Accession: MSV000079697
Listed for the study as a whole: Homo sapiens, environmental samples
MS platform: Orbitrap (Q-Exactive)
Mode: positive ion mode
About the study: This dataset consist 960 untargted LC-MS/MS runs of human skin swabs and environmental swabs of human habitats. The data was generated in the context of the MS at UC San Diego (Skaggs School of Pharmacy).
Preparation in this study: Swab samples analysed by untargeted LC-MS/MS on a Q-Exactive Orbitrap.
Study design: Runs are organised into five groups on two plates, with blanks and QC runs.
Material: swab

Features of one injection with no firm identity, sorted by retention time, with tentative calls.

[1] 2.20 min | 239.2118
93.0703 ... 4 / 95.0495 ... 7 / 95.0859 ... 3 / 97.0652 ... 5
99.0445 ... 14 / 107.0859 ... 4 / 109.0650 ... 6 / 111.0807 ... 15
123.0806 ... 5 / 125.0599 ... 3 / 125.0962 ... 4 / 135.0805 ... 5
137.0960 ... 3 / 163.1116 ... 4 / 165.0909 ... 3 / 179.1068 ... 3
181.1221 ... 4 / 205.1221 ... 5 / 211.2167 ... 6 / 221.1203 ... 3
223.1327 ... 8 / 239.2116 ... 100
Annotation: Neutral losses: CO to 211.2167. Low-mass fragments fit 137.0960 C9H13O+, 111.0807 C7H11O+, 109.0650 C7H9O+, 107.0859 C8H11+, 97.0652 C6H9O+, 95.0859 C7H11+, 95.0495 C6H7O+, 93.0703 C7H9+.

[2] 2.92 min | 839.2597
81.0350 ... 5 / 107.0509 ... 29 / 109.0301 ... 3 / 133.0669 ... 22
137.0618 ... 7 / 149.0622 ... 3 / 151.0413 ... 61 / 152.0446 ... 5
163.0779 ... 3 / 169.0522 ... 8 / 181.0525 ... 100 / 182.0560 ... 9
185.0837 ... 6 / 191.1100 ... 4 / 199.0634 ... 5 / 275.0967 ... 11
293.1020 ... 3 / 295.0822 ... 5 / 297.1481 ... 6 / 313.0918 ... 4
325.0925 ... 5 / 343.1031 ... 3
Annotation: Best ion formula, uncertain: C38H47O21+. Another ion of the same compound would help confirm this. Much of the strong signal is not assigned to this ion.

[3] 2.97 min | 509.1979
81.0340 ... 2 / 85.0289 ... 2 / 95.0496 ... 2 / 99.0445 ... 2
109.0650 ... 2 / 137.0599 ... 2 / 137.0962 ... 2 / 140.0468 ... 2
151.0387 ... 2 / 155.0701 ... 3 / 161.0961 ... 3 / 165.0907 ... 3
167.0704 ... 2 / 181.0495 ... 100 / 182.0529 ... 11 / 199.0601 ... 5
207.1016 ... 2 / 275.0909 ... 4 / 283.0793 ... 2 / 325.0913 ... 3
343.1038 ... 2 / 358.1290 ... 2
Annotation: Candidate ion formulas, none certain: C20H33N2O13+ (92% of fragment height). If C20H33N2O13+: peaks explained: 199.0601 C9H11O5+, 181.0495 C9H9O4+.

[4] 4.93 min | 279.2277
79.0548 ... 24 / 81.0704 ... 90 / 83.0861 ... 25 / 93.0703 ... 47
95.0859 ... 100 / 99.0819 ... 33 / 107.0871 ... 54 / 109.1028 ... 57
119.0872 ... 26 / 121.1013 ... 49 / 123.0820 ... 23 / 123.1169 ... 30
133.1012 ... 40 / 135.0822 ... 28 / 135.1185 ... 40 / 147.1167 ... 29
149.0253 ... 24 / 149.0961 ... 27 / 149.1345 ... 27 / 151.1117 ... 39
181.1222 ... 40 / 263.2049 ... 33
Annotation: Low-mass fragments fit 79.0548 C6H7+.

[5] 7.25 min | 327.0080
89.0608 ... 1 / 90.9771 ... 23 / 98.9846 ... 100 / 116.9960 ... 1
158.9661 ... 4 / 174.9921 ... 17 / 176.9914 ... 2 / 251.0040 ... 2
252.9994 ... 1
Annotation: Best ion formula, uncertain: C9H19Cl3O4P+.
